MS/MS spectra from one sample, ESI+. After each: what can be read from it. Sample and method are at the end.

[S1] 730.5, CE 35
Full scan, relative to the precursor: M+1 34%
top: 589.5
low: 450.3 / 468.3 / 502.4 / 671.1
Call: Ion formula probably C40H77NO8P+. (p = 0.75). RT 2577 s.

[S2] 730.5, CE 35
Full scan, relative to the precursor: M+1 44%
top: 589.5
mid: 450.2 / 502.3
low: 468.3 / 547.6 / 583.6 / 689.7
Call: Ion formula probably C40H77NO8P+. This scan alone may not settle the call. (p = 0.74). RT 2585 s.

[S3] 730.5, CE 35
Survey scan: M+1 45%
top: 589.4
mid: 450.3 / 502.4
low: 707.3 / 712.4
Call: Ion formula probably C40H77NO8P+. RT 2570 s.

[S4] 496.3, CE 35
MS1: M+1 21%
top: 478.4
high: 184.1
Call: Ion formula probably C24H51NO7P+. This scan alone may not settle the call. RT 2575 s.

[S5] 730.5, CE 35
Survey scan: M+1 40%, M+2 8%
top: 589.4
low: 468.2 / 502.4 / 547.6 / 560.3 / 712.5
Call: Ion formula probably C40H77NO8P+. RT 2565 s.

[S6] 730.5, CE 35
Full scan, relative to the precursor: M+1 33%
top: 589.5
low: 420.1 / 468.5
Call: Ion formula probably C40H77NO8P+. This scan alone may not settle the call. RT 2575 s.

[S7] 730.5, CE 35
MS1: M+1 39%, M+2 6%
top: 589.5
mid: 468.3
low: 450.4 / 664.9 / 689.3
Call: Ion formula probably C40H77NO8P+. This scan alone may not settle the call. (p = 0.70). RT 2596 s.

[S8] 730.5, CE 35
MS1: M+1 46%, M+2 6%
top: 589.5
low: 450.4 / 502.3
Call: A weak lead: PC 32:2, C40H77NO8P, [M]+. This scan alone may not settle the call. (p = 0.66). RT 2587 s.

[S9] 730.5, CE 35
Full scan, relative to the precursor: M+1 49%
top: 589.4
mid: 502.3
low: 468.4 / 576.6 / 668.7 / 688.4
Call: A weak lead: PC 32:2, C40H77NO8P, [M]+. This scan alone may not settle the call. (p = 0.66). RT 2590 s.

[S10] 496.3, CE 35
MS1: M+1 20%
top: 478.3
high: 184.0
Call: Ion formula probably C24H51NO7P+. This scan alone may not settle the call. RT 2582 s.

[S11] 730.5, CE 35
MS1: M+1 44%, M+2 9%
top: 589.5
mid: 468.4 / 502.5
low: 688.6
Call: Ion formula probably C40H77NO8P+. RT 2574 s.

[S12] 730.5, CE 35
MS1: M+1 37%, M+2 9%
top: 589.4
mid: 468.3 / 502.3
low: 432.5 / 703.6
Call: Ion formula probably C40H77NO8P+. RT 2550 s.

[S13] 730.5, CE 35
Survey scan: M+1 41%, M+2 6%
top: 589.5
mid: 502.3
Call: Ion formula probably C40H77NO8P+. RT 2555 s.

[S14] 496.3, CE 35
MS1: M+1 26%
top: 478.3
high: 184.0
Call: Ion formula probably C24H51NO7P+. This scan alone may not settle the call. RT 2578 s.

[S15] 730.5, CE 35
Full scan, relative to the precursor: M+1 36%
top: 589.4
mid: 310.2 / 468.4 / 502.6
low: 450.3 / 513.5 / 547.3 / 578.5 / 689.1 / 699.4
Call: A weak lead: PC 32:2, C40H77NO8P, [M]+. This scan alone may not settle the call. (p = 0.66). RT 2589 s.

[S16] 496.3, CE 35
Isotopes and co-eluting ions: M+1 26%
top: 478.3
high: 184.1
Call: Ion formula probably C24H51NO7P+. This scan alone may not settle the call. (p = 0.85). RT 2580 s.

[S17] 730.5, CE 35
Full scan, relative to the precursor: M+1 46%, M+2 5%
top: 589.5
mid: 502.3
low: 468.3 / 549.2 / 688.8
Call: Ion formula probably C40H77NO8P+. This scan alone may not settle the call. (p = 0.70). RT 2594 s.

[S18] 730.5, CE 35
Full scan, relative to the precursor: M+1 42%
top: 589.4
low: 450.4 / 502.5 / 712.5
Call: Ion formula probably C40H77NO8P+. RT 2584 s.

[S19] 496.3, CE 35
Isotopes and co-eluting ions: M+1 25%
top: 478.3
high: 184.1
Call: Ion formula probably C24H51NO7P+. Class: Glycerophospholipids. This scan alone may not settle the call. (p = 0.85). RT 2585 s.

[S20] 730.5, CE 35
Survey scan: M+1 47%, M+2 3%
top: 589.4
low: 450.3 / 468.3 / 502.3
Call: A weak lead: PC 32:2, C40H77NO8P, [M]+. This scan alone may not settle the call. (p = 0.66). RT 2592 s.

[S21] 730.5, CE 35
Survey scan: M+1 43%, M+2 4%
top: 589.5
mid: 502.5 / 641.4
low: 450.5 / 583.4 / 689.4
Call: Ion formula probably C40H77NO8P+. This scan alone may not settle the call. (p = 0.70). RT 2566 s.

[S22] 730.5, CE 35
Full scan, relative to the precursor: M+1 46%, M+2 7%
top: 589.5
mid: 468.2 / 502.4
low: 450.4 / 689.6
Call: Ion formula probably C40H77NO8P+. This scan alone may not settle the call. RT 2552 s.

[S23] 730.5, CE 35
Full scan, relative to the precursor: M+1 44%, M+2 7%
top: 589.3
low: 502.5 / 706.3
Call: Ion formula C40H77NO8P+; adduct and structure open. This scan alone may not settle the call. RT 2563 s.

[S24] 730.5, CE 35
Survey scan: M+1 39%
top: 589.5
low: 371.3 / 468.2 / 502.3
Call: Ion formula probably C40H77NO8P+. This scan alone may not settle the call. (p = 0.70). RT 2572 s.

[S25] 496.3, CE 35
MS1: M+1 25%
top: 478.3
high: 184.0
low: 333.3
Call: Ion formula probably C24H51NO7P+. This scan alone may not settle the call. RT 2589 s.

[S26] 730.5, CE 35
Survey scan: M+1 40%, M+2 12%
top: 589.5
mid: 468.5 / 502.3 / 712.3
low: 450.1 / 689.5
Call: Ion formula probably C40H77NO8P+. This scan alone may not settle the call. (p = 0.74). RT 2582 s.

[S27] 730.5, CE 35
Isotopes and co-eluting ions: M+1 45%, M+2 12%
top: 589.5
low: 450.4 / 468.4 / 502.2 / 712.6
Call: Ion formula probably C40H77NO8P+. RT 2554 s.

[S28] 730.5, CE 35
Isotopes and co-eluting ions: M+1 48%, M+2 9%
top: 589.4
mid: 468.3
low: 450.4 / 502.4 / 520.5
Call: Ion formula probably C40H77NO8P+. RT 2579 s.

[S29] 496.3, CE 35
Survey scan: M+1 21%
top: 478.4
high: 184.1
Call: Ion formula C24H51NO7P+; adduct and structure open. This scan alone may not settle the call. RT 2587 s.

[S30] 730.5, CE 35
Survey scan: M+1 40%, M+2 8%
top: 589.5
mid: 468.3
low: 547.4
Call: Ion formula probably C40H77NO8P+. This scan alone may not settle the call. (p = 0.70). RT 2568 s.

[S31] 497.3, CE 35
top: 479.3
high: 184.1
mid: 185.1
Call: Ion formula probably C24H51NO7P+. What was isolated is the M+1 isotope of that ion. RT 2579 s.

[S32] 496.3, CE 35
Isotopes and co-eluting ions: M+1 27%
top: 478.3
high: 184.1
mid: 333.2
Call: Ion formula C24H51NO7P+; adduct and structure open. This scan alone may not settle the call. RT 2591 s.

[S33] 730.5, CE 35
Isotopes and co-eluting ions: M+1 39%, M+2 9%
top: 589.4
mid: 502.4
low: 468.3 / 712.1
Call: Ion formula probably C40H77NO8P+. RT 2580 s.

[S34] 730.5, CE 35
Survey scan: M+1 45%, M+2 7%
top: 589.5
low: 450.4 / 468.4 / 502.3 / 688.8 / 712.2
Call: Ion formula C40H77NO8P+; adduct and structure open. This scan alone may not settle the call. RT 2561 s.

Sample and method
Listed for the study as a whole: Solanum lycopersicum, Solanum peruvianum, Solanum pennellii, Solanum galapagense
MS platform: LTQ-FT (Thermo Fisher Scientific)
Sample: organism: Solanum peruvianum; tissue: fruit; cultivar: LA0372
Project: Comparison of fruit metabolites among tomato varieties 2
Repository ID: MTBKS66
